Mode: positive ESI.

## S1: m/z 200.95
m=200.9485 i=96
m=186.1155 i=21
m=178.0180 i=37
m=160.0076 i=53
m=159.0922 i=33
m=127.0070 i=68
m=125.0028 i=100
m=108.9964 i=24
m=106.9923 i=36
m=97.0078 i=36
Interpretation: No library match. Formula: undetermined. Observed at 4.5 min.

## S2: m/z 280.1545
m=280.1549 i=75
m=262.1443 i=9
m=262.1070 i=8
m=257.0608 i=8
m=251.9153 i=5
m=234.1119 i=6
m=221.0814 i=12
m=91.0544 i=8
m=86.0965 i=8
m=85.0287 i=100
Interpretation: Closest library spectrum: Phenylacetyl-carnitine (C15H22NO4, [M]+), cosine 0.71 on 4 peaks; too weak to name it. Formula: undetermined. By mass alone: 91.0544 C7H7+, 86.0965 C5H12N+, 85.0287 C4H5O2+. Observed at 3.8 min.

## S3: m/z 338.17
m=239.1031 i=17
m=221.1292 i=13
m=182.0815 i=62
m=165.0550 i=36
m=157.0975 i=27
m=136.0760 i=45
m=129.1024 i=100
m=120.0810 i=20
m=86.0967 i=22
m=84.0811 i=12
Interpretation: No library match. Formula: undetermined. By mass alone: 157.0975 C7H13N2O2+, 136.0760 C8H10NO+, 129.1024 C6H13N2O+, 120.0810 C8H10N+, 86.0967 C5H12N+, 84.0811 C5H10N+. Commonly read as 136.0760 (tyrosine immonium), 120.0810 (phenylalanine immonium), 86.0967 (leucine or isoleucine immonium), though other structures fit. Observed at 2.6 min.

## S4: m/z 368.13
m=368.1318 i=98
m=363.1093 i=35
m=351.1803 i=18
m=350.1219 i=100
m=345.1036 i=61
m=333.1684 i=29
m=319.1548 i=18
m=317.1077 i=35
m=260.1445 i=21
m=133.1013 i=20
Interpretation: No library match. Formula: undetermined. By mass alone: 133.1013 C10H13+. Observed at 7.3 min.

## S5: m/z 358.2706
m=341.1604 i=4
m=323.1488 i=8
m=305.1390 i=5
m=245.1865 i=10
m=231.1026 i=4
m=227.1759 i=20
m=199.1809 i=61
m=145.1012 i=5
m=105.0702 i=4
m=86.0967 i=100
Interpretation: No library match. Formula: undetermined. By mass alone: 86.0967 C5H12N+. Commonly read as 86.0967 (leucine or isoleucine immonium), though other structures fit. Observed at 5.2 min.

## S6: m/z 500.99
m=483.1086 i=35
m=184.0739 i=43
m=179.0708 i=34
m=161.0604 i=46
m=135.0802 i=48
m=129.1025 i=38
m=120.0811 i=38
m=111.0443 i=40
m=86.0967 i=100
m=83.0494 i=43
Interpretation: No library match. Formula: undetermined. By mass alone: 129.1025 C6H13N2O+, 120.0811 C8H10N+, 111.0443 C6H7O2+, 86.0967 C5H12N+, 83.0494 C5H7O+. Commonly read as 120.0811 (phenylalanine immonium), though other structures fit. Observed at 4.0 min.

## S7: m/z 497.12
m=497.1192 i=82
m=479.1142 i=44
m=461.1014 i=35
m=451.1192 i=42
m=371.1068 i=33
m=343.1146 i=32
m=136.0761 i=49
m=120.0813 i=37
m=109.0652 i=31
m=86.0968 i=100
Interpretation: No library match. Formula: undetermined. By mass alone: 136.0761 C8H10NO+, 120.0813 C8H10N+, 109.0652 C7H9O+, 86.0968 C5H12N+. Commonly read as 136.0761 (tyrosine immonium), 120.0813 (phenylalanine immonium), though other structures fit. Observed at 4.1 min.

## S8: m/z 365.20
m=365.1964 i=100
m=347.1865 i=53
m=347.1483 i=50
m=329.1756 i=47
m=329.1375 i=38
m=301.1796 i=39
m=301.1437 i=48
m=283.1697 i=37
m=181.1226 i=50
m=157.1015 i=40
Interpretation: Likely calcium adduct ion: CaC16H36NO3Cl+. (p = 0.65). Observed at 6.3 min.

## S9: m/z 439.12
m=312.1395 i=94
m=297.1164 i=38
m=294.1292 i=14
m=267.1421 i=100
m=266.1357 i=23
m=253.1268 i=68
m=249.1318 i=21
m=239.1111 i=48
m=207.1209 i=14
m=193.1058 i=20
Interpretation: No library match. Formula: undetermined. Observed at 4.4 min.

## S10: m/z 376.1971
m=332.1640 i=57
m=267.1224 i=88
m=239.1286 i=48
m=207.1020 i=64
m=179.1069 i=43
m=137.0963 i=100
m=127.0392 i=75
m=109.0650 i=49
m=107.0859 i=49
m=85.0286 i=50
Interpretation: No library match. Formula: undetermined. By mass alone: 137.0963 C9H13O+, 127.0392 C6H7O3+, 109.0650 C7H9O+, 107.0859 C8H11+, 85.0286 C4H5O2+. Observed at 6.9 min.

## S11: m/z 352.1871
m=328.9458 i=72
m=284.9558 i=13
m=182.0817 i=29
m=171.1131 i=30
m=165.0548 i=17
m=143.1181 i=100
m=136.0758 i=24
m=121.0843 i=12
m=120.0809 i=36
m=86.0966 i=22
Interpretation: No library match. Formula: undetermined. By mass alone: 171.1131 C8H15N2O2+, 143.1181 C7H15N2O+, 136.0758 C8H10NO+, 120.0809 C8H10N+, 86.0966 C5H12N+. Commonly read as 136.0758 (tyrosine immonium), 120.0809 (phenylalanine immonium), 86.0966 (leucine or isoleucine immonium), though other structures fit. Observed at 2.7 min.

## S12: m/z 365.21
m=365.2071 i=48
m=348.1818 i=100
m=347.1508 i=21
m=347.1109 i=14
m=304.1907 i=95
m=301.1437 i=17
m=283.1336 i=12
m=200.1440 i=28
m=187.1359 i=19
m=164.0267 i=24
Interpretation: Likely calcium adduct ion: CaC13H33N4O5+. (p = 0.65). Observed at 4.8 min.

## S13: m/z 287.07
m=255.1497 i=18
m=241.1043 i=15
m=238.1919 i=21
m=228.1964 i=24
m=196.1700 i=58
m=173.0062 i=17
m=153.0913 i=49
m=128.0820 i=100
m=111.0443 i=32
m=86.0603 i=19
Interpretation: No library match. Formula: undetermined. By mass alone: 111.0443 C6H7O2+, 86.0603 C4H8NO+. Observed at 5.7 min.

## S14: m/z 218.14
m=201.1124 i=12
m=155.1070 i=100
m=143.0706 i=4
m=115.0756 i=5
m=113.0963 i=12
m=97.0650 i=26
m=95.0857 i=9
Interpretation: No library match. Formula: undetermined. By mass alone: 155.1070 C9H15O2+, 115.0756 C6H11O2+, 113.0963 C7H13O+, 97.0650 C6H9O+, 95.0857 C7H11+. Observed at 4.4 min.

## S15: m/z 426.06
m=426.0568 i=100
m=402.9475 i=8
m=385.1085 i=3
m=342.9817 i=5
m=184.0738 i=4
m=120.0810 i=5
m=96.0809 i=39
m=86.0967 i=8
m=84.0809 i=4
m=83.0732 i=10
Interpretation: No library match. Formula: undetermined. By mass alone: 120.0810 C8H10N+, 96.0809 C6H10N+, 86.0967 C5H12N+, 84.0809 C5H10N+. Observed at 4.3 min.

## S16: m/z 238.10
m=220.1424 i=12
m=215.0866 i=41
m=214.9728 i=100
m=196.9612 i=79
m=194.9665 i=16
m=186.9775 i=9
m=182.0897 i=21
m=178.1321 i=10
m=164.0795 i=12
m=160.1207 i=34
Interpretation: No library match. Formula: undetermined. Observed at 6.1 min.

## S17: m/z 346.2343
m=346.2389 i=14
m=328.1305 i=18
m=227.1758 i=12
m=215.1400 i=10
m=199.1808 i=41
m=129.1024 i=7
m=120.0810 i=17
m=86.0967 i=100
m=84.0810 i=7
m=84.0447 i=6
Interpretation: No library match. Formula: undetermined. By mass alone: 129.1024 C6H13N2O+, 120.0810 C8H10N+, 86.0967 C5H12N+, 84.0810 C5H10N+, 84.0447 C4H6NO+. Commonly read as 120.0810 (phenylalanine immonium), 86.0967 (leucine or isoleucine immonium), though other structures fit. Observed at 3.1 min.

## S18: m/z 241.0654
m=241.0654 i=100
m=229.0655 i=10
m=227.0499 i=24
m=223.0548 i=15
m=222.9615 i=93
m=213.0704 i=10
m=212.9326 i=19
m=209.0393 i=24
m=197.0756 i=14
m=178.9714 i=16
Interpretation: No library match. Formula: undetermined. Observed at 2.4 min.

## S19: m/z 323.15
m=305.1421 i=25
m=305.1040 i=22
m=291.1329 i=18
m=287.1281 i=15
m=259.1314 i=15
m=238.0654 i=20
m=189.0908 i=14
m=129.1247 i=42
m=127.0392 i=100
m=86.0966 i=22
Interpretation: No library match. Formula: undetermined. By mass alone: 127.0392 C6H7O3+, 86.0966 C5H12N+. Commonly read as 86.0966 (leucine or isoleucine immonium), though other structures fit. Observed at 4.1 min.

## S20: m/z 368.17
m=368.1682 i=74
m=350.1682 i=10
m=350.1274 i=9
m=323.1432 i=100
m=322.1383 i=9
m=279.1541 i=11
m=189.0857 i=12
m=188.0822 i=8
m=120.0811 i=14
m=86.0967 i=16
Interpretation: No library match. Formula: undetermined. By mass alone: 120.0811 C8H10N+, 86.0967 C5H12N+. Commonly read as 86.0967 (leucine or isoleucine immonium), though other structures fit. Observed at 4.3 min.

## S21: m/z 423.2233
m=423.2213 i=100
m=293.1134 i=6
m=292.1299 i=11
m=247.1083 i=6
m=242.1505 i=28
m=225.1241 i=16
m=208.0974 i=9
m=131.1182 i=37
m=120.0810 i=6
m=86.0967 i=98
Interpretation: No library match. Formula: undetermined. By mass alone: 131.1182 C6H15N2O+, 120.0810 C8H10N+, 86.0967 C5H12N+. Commonly read as 86.0967 (leucine or isoleucine immonium), though other structures fit. Observed at 3.3 min.

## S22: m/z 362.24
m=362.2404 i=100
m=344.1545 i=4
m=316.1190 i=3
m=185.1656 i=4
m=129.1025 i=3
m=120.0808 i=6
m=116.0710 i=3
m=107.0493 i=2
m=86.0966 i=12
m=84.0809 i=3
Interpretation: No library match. Formula: undetermined. By mass alone: 129.1025 C6H13N2O+, 120.0808 C8H10N+, 116.0710 C5H10NO2+, 107.0493 C7H7O+, 86.0966 C5H12N+, 84.0809 C5H10N+. Commonly read as 120.0808 (phenylalanine immonium), 86.0966 (leucine or isoleucine immonium), 84.0809 (lysine or pipecolate immonium), though other structures fit. Observed at 3.7 min.

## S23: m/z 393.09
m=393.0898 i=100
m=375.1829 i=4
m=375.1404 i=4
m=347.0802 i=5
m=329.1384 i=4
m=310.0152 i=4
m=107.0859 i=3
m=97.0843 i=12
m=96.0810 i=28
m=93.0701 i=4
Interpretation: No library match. Formula: undetermined. By mass alone: 107.0859 C8H11+, 96.0810 C6H10N+, 93.0701 C7H9+. Observed at 6.0 min.

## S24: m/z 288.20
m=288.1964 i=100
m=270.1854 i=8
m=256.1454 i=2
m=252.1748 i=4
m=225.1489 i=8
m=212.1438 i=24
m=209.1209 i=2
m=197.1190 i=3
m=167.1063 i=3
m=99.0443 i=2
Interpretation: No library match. Formula: undetermined. By mass alone: 99.0443 C5H7O2+. Observed at 5.3 min.

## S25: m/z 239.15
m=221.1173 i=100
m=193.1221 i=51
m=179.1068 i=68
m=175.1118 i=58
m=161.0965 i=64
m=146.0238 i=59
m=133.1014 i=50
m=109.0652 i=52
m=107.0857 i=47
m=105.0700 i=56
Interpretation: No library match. Formula: undetermined. By mass alone: 105.0700 C8H9+. Observed at 4.7 min.

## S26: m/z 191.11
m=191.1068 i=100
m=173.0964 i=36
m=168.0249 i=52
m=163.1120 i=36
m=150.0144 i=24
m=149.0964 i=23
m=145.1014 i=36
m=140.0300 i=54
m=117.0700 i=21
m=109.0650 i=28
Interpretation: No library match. Formula: undetermined. Observed at 7.0 min.

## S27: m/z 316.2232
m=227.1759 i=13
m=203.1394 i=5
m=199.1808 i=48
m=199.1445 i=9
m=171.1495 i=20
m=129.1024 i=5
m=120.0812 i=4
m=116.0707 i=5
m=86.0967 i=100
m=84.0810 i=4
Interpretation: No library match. Formula: undetermined. By mass alone: 171.1495 C9H19N2O+, 116.0707 C5H10NO2+, 86.0967 C5H12N+. Commonly read as 86.0967 (leucine or isoleucine immonium), though other structures fit. Observed at 3.1 min.

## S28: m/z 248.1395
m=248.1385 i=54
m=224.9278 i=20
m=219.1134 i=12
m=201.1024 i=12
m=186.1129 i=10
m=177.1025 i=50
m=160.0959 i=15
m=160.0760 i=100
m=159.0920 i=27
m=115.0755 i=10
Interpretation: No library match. Formula: undetermined. By mass alone: 159.0920 C10H11N2+, 115.0755 C6H11O2+. Commonly read as 159.0920 (tryptophan immonium), though other structures fit. Observed at 2.7 min.

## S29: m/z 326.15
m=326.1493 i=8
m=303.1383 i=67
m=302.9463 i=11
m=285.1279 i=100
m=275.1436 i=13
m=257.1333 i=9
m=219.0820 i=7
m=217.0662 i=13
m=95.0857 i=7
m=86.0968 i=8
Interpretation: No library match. Formula: undetermined. By mass alone: 95.0857 C7H11+, 86.0968 C5H12N+. Observed at 3.7 min.

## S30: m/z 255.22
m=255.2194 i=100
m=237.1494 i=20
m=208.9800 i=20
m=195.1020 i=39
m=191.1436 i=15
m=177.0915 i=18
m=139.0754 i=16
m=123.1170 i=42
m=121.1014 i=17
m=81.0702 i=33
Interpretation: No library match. Formula: undetermined. Observed at 5.9 min.

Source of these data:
Study organism: Pseudonitzschia
Instrument: Q-Exactive
Preparation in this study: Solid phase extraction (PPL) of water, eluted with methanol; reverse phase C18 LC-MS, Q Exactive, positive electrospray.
Sample metadata: material: coastal seawater dissolved organic matter; extract: unfiltered; setting: coastal seawater site
Study: Pseudonitzschia Metabolomes
Accession: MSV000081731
